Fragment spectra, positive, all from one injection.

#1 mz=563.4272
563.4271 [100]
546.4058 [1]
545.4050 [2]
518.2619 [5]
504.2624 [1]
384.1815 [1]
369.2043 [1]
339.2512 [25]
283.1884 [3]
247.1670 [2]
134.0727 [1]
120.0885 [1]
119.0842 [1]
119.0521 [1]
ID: Ion formula probably C32H60NaO6+. Another ion of the same compound would help confirm this. tR 2.0 min.

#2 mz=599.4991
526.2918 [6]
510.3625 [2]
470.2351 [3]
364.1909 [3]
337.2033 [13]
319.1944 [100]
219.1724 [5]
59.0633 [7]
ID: Ion formula probably C34H67N2O6+. Another ion of the same compound would help confirm this. tR 2.0 min.

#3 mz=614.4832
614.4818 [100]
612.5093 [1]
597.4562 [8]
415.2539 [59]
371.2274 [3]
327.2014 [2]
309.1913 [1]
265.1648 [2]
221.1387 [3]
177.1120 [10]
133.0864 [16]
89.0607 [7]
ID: Neutral losses: NH3 to 597.4562. Assigned ions: 597.4562 C31H65O10+, 415.2539 C18H39O10+, 371.2274 C16H35O9+, 177.1120 C8H17O4+, 133.0864 C6H13O3+, 89.0607 C4H9O2+. Likely formula C31H64O10 ([M+NH4]+, ion C31H68NO10+). tR 2.0 min.
Ranked candidates for C31H64O10 [M+NH4]+: CCCCCCCCCCCCCOCCOCCOCCOCCOCCOCCOCCOCCOCCO (5%); CCCCCCCC(CCCCC)OCCOCCOCCOCCOCCOCCOCCOCCOCCO (5%); CCCCCCCCCCCC(C)OCCOCCOCCOCCOCCOCCOCCOCCOCCO (in silico) (3%); other (87%)

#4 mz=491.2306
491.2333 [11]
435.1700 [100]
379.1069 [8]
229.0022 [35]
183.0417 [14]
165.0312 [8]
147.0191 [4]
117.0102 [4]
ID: Neutral losses: C4H8 to 435.1700. Ion formula probably C23H41O7P2+. tR 2.0 min.

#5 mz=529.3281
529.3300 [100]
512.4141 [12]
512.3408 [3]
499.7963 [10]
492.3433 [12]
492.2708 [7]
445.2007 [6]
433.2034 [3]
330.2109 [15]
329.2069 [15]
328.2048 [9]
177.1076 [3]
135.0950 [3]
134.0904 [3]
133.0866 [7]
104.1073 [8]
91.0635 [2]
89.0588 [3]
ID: Low-mass fragments fit 133.0866 C6H13O3+, 104.1073 C5H14NO+, 89.0588 C4H9O2+. Often a marker: 133.0866 (polyethylene glycol unit), 104.1073 (choline), 89.0588 (polyethylene glycol unit); isomers are possible. tR 2.1 min.

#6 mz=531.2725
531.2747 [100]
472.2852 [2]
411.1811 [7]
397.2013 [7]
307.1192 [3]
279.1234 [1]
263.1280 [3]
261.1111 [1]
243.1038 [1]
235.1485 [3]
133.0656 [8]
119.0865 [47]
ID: Ion formula probably C33H39O6+. Another ion of the same compound would help confirm this. tR 2.1 min.

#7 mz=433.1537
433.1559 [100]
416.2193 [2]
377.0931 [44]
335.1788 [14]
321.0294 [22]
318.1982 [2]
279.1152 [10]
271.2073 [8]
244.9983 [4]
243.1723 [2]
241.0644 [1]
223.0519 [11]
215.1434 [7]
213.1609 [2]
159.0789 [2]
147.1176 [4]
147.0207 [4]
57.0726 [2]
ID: Neutral losses: C4H8 to 377.0931, H3PO4 to 335.1788. Low-mass fragments fit 147.1176 C11H15+. Candidate ion formulas, none certain: C24H27NaO4P+ (score 0.12, explains 91%). tR 2.2 min.

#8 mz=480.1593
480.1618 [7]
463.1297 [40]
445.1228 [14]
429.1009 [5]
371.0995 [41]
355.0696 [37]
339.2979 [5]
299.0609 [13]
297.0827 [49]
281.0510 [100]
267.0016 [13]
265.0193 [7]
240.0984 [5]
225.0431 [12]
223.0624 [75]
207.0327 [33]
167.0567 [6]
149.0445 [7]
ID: Neutral losses: H2O + NH3 to 445.1228. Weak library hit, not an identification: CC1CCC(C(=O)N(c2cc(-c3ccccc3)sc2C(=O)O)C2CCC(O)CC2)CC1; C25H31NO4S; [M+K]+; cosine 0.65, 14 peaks. tR 2.2 min.

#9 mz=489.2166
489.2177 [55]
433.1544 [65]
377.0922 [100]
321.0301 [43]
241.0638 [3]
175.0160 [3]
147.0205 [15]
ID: Neutral losses: C4H8 to 433.1544. Ion formula probably C23H39O7P2+. Another ion of the same compound would help confirm this. tR 2.2 min.

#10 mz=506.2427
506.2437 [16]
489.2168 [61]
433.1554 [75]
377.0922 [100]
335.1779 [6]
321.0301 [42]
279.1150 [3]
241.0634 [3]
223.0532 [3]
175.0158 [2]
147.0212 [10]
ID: Neutral losses: NH3 to 489.2168. Likely formula C23H38O7P2 ([M+NH4]+, ion C23H42NO7P2+). tR 2.2 min.
Ranked candidates for C23H38O7P2 [M+NH4]+: CC(C)(C)c1cc(C(C)(C)C)c(OP2OCC3(CO2)COP(=O)(O)OC3)c(C(C)(C)C)c1 (in silico) (18%); other (82%)

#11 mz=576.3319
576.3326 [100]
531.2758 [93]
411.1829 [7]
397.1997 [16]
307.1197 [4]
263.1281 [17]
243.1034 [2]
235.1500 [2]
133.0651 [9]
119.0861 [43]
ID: Neutral losses: C2H7N to 531.2758. Candidate ion formulas, none certain: C35H46NO6+ (score 0.53, explains 89%); C30H51NNaO6S+ (score 0.11, explains 97%). Assuming C35H46NO6+: peaks explained: 531.2758 C33H39O6+, 119.0861 C9H11+. tR 2.2 min.

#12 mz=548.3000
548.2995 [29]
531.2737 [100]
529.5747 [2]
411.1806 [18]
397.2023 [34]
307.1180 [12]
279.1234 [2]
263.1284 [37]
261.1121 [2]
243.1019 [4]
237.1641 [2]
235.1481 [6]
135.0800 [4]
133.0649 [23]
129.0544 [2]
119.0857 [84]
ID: Neutral losses: NH3 to 531.2737. Likely formula C33H38O6 ([M+NH4]+, ion C33H42NO6+). tR 2.2 min.

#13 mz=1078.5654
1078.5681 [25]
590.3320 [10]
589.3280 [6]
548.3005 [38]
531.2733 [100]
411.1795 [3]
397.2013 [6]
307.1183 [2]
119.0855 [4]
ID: Ion formula probably C66H80NO12+. Another ion of the same compound would help confirm this. Much of the strong signal is not assigned to this ion. tR 2.2 min.

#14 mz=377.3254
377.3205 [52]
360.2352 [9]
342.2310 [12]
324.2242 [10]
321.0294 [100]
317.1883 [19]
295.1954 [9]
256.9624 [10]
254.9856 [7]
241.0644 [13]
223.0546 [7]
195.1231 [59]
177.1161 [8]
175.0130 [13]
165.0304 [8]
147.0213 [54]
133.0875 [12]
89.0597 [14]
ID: Ion formula probably C21H45O5+. tR 2.3 min.

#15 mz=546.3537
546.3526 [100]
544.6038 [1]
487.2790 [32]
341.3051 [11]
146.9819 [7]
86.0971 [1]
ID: Main product ions: 487.2790 C23H45NaO7P+, 341.3051 C21H41O3+, 146.9819 C2H5NaO4P+. Probably LPC 18:0, C26H54NO7P, as [M+Na]+. tR 2.3 min.

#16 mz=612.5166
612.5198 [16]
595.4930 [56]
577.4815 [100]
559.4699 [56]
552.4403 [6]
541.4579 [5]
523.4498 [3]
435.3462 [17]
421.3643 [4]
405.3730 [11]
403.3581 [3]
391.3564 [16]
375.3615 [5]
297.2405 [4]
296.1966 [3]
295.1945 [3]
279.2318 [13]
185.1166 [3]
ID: Neutral losses: NH3 to 595.4930, H2O + NH3 to 577.4815. Fragment formulas: 577.4815 C36H65O5+, 559.4699 C36H63O4+. Likely formula C36H66O6 ([M+NH4]+, ion C36H70NO6+). tR 2.3 min.

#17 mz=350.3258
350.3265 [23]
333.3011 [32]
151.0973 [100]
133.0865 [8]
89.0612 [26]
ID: Neutral losses: NH3 to 333.3011. Fragments: 333.3011 C19H41O4+, 151.0973 C6H15O4+. [M+NH4]+ of C19H40O4; a weak lead is 2-[2-(2-tridecoxyethoxy)ethoxy]ethanol, CCCCCCCCCCCCCOCCOCCOCCO or something close to it. tR 2.4 min.
Ranked candidates for C19H40O4 [M+NH4]+: 2-[2-(2-tridecoxyethoxy)ethoxy]ethanol, CCCCCCCCCCCCCOCCOCCOCCO (51%); other (49%)

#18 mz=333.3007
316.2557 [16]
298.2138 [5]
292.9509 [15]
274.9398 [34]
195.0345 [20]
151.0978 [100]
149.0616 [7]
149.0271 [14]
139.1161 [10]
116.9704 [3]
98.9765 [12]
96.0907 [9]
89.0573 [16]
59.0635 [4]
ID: Ion formula C19H41O4+; adduct and structure open. This scan alone may not settle the call. tR 2.4 min.

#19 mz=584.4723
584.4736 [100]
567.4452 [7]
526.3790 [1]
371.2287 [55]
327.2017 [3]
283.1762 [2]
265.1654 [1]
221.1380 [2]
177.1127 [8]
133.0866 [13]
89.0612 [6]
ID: Neutral losses: NH3 to 567.4452. Main product ions: 567.4452 C30H63O9+, 371.2287 C16H35O9+, 177.1127 C8H17O4+, 133.0866 C6H13O3+. [M+NH4]+ of C30H62O9; a weak lead is CCCCCCCCCCCCCCOCCOCCOCCOCCOCCOCCOCCOCCO or something close to it. tR 2.4 min.
Ranked candidates for C30H62O9 [M+NH4]+: CCCCCCCCCCCCCCOCCOCCOCCOCCOCCOCCOCCOCCO (39%); CCCCCCCCCCCCC(C)OCCOCCOCCOCCOCCOCCOCCOCCO (in silico) (5%); other (56%)

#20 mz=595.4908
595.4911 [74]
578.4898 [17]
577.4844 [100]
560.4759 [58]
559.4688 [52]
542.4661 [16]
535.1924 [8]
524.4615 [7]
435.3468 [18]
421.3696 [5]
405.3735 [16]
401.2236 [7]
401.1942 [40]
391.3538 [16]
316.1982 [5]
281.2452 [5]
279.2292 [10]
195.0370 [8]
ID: Neutral losses: 2 H2O to 559.4688. Ion formula C36H67O6+; adduct and structure open. This scan alone may not settle the call. tR 2.4 min.

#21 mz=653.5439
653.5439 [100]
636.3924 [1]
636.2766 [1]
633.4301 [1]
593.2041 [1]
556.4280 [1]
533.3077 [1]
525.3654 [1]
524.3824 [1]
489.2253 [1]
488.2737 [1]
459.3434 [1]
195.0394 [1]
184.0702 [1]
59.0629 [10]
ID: Ion formula probably C38H73N2O6+. Another ion of the same compound would help confirm this. tR 2.4 min.

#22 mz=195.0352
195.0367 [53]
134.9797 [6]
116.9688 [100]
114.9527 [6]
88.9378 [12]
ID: Reads as inorganic or metal-containing ion. tR 2.4 min.

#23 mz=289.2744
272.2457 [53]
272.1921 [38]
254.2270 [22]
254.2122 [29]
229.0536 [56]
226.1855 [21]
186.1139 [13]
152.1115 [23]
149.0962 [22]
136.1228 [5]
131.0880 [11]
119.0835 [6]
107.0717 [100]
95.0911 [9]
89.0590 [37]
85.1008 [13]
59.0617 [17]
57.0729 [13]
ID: Ion formula probably C17H37O3+. This scan alone may not settle the call. tR 2.4 min.

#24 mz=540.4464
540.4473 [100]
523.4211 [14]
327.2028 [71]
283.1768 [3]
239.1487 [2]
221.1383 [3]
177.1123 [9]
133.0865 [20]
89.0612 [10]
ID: Neutral losses: NH3 to 523.4211. Likely formula C28H58O8 ([M+NH4]+, ion C28H62NO8+). tR 2.5 min.
Ranked candidates for C28H58O8 [M+NH4]+: CCCCCCCCCCCCCCOCCOCCOCCOCCOCCOCCOCCO (26%); CCCCCCCCCCCCC(C)OCCOCCOCCOCCOCCOCCOCCO (in silico) (6%); other (68%)

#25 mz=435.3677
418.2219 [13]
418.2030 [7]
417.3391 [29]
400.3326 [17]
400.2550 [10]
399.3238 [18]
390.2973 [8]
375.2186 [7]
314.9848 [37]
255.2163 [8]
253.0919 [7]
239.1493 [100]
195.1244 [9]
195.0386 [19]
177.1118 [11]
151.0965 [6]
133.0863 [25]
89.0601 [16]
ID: Main product ions: 239.1493 C10H23O6+, 151.0965 C6H15O4+. [M+H]+ of C24H50O6; a weak lead is CCCCCCCCCCCCCCOCCOCCOCCOCCOCCO or something close to it. tR 2.6 min.
Ranked candidates for C24H50O6 [M+H]+: CCCCCCCCCCCCCCOCCOCCOCCOCCOCCO (40%); other (60%)

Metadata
Method: positive mode
Run type: pooled QC
Title: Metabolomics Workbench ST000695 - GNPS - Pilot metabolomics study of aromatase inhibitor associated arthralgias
